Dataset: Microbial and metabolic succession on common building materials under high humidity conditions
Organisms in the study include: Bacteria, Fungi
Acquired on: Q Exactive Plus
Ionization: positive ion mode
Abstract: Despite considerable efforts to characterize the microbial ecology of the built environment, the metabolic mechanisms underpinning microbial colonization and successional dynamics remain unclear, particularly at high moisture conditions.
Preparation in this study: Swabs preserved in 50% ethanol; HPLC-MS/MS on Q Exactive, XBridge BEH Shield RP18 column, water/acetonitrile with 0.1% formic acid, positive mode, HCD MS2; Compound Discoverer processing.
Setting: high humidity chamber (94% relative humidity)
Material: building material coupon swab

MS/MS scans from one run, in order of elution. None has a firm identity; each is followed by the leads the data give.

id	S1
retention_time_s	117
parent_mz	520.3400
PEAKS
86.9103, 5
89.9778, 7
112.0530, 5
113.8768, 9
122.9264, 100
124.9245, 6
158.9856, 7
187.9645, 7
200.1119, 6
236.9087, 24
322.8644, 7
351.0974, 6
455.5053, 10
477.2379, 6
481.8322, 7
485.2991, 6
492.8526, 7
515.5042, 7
Likely siloxane background ion. This scan alone may not settle the call.

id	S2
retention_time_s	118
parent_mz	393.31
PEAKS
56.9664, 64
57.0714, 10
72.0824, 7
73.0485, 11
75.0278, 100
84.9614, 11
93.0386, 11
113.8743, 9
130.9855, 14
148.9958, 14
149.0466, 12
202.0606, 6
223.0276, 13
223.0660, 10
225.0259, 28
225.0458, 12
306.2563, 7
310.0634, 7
Likely siloxane background ion. This scan alone may not settle the call.

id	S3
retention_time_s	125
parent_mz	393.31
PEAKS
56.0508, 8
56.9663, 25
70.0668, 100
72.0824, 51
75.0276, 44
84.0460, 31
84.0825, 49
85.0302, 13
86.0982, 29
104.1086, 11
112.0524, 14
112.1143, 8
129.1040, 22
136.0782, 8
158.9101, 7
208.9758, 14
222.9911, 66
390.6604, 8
Likely siloxane background ion. This scan alone may not settle the call.

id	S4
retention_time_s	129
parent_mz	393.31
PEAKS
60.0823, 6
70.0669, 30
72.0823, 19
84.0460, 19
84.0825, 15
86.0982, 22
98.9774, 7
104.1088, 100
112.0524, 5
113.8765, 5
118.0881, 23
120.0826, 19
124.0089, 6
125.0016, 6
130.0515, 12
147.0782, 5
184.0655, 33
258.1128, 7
Likely siloxane background ion. This scan alone may not settle the call.

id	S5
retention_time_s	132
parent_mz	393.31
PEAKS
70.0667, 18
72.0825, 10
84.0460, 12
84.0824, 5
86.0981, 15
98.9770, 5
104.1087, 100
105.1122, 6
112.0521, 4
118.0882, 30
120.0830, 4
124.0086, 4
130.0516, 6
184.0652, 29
Likely siloxane background ion. This scan alone may not settle the call.

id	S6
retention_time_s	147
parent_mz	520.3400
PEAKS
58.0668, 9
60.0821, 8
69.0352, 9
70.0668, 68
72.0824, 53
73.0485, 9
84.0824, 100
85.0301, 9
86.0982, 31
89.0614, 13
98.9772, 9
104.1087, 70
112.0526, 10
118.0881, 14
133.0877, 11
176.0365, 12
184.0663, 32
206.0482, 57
Likely siloxane background ion. This scan alone may not settle the call.

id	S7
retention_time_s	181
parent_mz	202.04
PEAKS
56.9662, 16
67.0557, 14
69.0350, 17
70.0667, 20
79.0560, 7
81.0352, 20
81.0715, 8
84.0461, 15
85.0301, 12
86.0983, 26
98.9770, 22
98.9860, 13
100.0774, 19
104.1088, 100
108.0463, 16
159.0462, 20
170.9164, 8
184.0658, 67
Likely inorganic or metal-containing ion. This scan alone may not settle the call.

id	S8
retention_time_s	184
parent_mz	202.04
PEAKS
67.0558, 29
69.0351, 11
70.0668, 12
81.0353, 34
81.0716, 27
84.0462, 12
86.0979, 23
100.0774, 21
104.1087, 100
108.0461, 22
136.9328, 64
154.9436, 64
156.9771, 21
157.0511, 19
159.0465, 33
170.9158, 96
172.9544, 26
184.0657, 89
Likely inorganic or metal-containing ion. This scan alone may not settle the call.

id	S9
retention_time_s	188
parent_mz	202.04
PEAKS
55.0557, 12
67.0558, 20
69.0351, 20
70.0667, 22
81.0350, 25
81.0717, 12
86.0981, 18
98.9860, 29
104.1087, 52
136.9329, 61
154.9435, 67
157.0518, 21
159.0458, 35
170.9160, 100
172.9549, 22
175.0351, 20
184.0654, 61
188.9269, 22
Likely inorganic or metal-containing ion. This scan alone may not settle the call.

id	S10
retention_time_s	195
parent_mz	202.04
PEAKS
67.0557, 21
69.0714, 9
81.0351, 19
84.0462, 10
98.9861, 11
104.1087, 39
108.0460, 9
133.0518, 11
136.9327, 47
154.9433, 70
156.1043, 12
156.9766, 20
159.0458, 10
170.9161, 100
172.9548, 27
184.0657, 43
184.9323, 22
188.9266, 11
Likely inorganic or metal-containing ion. This scan alone may not settle the call.

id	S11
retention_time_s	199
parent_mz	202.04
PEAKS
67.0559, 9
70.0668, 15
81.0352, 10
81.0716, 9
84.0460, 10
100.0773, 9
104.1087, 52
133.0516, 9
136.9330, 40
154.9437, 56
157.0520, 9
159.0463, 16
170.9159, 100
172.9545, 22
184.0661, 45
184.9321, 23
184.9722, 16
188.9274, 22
Likely inorganic or metal-containing ion. This scan alone may not settle the call.

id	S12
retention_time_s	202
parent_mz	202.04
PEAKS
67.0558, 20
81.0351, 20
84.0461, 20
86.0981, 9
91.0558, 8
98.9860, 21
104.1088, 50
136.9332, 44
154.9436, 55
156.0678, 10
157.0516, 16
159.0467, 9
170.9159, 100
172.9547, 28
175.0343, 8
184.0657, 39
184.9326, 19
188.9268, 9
Likely inorganic or metal-containing ion. This scan alone may not settle the call.

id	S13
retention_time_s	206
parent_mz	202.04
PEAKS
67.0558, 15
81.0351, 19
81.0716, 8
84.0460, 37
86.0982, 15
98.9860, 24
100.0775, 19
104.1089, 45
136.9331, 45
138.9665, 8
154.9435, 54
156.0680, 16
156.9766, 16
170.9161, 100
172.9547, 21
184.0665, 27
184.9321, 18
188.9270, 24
Likely inorganic or metal-containing ion. This scan alone may not settle the call.

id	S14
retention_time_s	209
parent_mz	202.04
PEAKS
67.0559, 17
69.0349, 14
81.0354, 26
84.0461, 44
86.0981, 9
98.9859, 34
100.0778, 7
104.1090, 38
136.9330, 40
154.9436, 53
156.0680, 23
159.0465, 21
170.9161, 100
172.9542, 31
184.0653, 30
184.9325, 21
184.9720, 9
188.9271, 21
Likely inorganic or metal-containing ion. This scan alone may not settle the call.

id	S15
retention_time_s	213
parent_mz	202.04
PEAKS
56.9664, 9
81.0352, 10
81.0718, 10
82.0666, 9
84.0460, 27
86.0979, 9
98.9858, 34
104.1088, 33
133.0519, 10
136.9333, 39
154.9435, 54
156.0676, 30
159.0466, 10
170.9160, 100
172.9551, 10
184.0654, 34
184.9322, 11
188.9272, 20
Likely inorganic or metal-containing ion. This scan alone may not settle the call.

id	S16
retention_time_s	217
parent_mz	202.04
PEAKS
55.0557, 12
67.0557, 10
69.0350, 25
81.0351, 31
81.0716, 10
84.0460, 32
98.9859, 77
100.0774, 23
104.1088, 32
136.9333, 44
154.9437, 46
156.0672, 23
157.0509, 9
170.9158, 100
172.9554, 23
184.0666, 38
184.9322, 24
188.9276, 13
Likely inorganic or metal-containing ion. This scan alone may not settle the call.

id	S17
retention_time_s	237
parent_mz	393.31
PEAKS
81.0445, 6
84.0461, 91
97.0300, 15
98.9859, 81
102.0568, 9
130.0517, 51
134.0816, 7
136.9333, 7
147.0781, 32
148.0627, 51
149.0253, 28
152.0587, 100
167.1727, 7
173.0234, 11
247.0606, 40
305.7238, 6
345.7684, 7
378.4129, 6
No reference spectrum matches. Formula: undetermined. Low-mass fragments fit 134.0816 C5H12NO3+, 81.0445 C4H5N2+.

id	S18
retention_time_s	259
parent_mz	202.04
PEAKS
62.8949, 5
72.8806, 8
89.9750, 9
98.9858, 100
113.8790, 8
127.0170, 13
Likely inorganic or metal-containing ion. This scan alone may not settle the call.

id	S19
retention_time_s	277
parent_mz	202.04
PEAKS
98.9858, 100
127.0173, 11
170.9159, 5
Likely inorganic or metal-containing ion. This scan alone may not settle the call.

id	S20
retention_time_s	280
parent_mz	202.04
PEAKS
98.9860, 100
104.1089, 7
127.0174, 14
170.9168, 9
Likely inorganic or metal-containing ion. This scan alone may not settle the call.

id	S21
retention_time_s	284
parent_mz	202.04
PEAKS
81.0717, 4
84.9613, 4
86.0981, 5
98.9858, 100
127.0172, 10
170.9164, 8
Likely inorganic or metal-containing ion. This scan alone may not settle the call.

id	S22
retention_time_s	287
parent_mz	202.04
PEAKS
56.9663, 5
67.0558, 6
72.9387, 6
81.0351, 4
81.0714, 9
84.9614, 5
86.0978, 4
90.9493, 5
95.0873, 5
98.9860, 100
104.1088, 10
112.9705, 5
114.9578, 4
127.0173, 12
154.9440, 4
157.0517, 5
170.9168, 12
Likely inorganic or metal-containing ion. This scan alone may not settle the call.

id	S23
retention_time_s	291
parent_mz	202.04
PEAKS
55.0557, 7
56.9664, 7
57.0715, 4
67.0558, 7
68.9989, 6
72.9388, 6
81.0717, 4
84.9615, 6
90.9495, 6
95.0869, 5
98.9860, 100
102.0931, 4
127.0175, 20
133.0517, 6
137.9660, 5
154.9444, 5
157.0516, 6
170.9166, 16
Likely inorganic or metal-containing ion. This scan alone may not settle the call.

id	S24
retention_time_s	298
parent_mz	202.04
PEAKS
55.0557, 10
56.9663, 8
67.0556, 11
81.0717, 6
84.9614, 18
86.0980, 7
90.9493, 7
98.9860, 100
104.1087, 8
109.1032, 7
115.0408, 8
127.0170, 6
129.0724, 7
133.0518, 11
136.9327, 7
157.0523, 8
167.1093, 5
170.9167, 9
Likely inorganic or metal-containing ion. This scan alone may not settle the call.

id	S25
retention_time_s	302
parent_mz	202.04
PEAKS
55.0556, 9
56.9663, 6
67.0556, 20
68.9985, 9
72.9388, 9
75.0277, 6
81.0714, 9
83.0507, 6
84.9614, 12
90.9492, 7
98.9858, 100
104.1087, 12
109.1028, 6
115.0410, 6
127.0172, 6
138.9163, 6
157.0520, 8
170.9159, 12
Likely inorganic or metal-containing ion. This scan alone may not settle the call.
